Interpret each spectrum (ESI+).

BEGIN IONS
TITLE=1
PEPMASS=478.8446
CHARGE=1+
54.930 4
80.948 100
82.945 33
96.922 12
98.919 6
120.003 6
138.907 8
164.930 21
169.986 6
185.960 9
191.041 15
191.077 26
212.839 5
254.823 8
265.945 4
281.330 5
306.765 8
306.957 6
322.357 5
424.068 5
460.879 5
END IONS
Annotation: Likely inorganic or metal-containing ion. It comes off at 17 s.

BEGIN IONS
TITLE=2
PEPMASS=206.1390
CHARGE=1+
55.055 10 C4H7+
58.066 11
72.081 13
73.029 7 C3H5O2+
73.065 16 C4H9O+
78.081 7
84.960 100
86.097 27
89.060 7 C4H9O2+
97.101 35 C7H13+
99.104 8
102.970 13
107.085 9 C8H11+ (loss of CH9NO4)
125.096 52 C8H13O+ (loss of CH7NO3)
125.987 31
126.128 36
135.081 8 C9H11O+ (loss of H9NO3)
143.997 35
146.060 10
149.060 7
161.096 9
163.112 8
165.114 14
171.102 37 C9H15O3+ (loss of H2O + NH3)
172.105 7
174.049 7
189.112 77 C9H17O4+ (loss of NH3)
190.116 12
END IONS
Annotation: Ion formula C9H20NO4+; adduct and structure open. It comes off at 177 s.

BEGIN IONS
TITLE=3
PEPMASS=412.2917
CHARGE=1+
57.086 4
59.050 22 C3H7O+
87.044 26 C4H7O2+
88.039 6
89.060 100 C4H9O2+
101.060 5 C5H9O2+
103.076 8 C5H11O2+
114.986 6
133.086 62 C6H13O3+
134.090 9
147.102 8 C7H15O3+
177.112 13 C8H17O4+
266.135 7
359.768 6
370.986 6
END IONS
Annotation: Likely formula C19H38O8 ([M+NH4]+, ion C19H42NO8+). It comes off at 212 s.

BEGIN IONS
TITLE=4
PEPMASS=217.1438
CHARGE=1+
67.055 11 C5H7+
69.070 34 C5H9+
71.050 10 C4H7O+
79.054 11 C6H7+
81.070 17 C6H9+
83.086 8 C6H11+
93.070 10 C7H9+
95.086 14 C7H11+
97.065 25 C6H9O+
107.086 18 C8H11+
111.044 14 C6H7O2+
111.081 12 C7H11O+
121.101 8 C9H13+ (loss of C2H8O4)
128.951 39
135.117 88 C10H15+ (loss of CH6O4)
136.120 17
146.962 8
153.128 60 C10H17O+ (loss of CH2O2 + H2O)
154.131 8
155.071 21 C8H11O3+ (loss of C3H10O)
163.112 11 C11H15O+ (loss of 3 H2O)
173.081 18 C8H13O4+ (loss of C3H8)
176.972 100
194.941 12
194.983 18
199.096 8
199.133 17 C11H19O3+ (loss of H2O)
217.144 36 C11H21O4+ precursor
END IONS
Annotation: Ion formula C11H21O4+; adduct and structure open. It comes off at 215 s.

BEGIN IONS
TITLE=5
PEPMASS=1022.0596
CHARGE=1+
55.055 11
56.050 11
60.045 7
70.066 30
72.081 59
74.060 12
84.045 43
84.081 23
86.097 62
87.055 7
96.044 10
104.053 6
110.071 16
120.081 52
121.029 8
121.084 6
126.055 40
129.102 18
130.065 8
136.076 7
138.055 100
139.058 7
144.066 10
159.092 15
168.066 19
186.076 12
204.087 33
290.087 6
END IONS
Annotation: By mass alone: 168.066 C8H10NO3+, 159.092 C10H11N2+, 144.066 C6H10NO3+, 138.055 C7H8NO2+, 136.076 C8H10NO+, 130.065 C9H8N+, 129.102 C6H13N2O+, 126.055 C6H8NO2+, 120.081 C8H10N+, 110.071 C5H8N3+, 96.044 C5H6NO+, 87.055 C3H7N2O+, 86.097 C5H12N+, 84.081 C5H10N+, 84.045 C4H6NO+, 74.060 C3H8NO+, 72.081 C4H10N+, 70.066 C4H8N+, 60.045 C2H6NO+, 56.050 C3H6N+, 55.055 C4H7+. Possible markers: 120.081 (phenylalanine immonium), 110.071 (histidine immonium), 86.097 (leucine or isoleucine immonium). It comes off at 243 s.

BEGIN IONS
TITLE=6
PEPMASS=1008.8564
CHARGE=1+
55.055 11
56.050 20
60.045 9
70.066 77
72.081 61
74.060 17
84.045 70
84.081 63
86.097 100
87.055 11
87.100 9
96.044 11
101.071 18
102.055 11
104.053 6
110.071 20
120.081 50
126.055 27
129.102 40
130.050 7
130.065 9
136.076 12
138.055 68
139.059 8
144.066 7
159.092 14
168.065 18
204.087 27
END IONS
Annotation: By mass alone: 168.065 C8H10NO3+, 159.092 C10H11N2+, 144.066 C6H10NO3+, 138.055 C7H8NO2+, 136.076 C8H10NO+, 130.065 C9H8N+, 130.050 C5H8NO3+, 129.102 C6H13N2O+, 126.055 C6H8NO2+, 120.081 C8H10N+, 110.071 C5H8N3+, 102.055 C4H8NO2+, 101.071 C4H9N2O+, 96.044 C5H6NO+, 87.055 C3H7N2O+, 86.097 C5H12N+, 84.081 C5H10N+, 84.045 C4H6NO+, 74.060 C3H8NO+, 72.081 C4H10N+, 70.066 C4H8N+, 60.045 C2H6NO+, 56.050 C3H6N+, 55.055 C4H7+. Possible markers: 120.081 (phenylalanine immonium), 110.071 (histidine immonium), 86.097 (leucine or isoleucine immonium). It comes off at 247 s.

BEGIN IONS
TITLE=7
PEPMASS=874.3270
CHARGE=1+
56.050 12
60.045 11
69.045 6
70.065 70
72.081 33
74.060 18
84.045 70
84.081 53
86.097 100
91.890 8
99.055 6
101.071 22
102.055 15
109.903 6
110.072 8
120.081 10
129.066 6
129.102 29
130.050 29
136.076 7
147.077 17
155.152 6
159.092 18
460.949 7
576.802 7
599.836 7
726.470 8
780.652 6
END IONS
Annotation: By mass alone: 159.092 C10H11N2+, 147.077 C5H11N2O3+, 136.076 C8H10NO+, 130.050 C5H8NO3+, 129.102 C6H13N2O+, 129.066 C5H9N2O2+, 120.081 C8H10N+, 110.072 C5H8N3+, 102.055 C4H8NO2+, 101.071 C4H9N2O+, 99.055 C4H7N2O+, 86.097 C5H12N+, 84.081 C5H10N+, 84.045 C4H6NO+, 74.060 C3H8NO+, 72.081 C4H10N+, 70.065 C4H8N+, 69.045 C3H5N2+, 60.045 C2H6NO+, 56.050 C3H6N+. Possible markers: 159.092 (tryptophan immonium), 86.097 (leucine or isoleucine immonium), 84.081 (lysine or pipecolate immonium). It comes off at 308 s.

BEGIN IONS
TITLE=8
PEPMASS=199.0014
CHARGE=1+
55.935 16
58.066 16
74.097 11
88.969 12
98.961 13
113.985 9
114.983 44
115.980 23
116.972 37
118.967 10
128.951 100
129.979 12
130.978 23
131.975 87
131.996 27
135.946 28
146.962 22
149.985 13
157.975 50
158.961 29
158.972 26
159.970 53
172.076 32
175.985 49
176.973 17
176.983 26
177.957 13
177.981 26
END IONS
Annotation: Likely inorganic or metal-containing ion. It comes off at 494 s.

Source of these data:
Organism or sample type: Mus musculus
Mass spectrometer: Q Exactive
Method: C18 positive mode DDA Q Exactive
Material: serum
Dataset: Maternal Infant Mouse Antibiotics
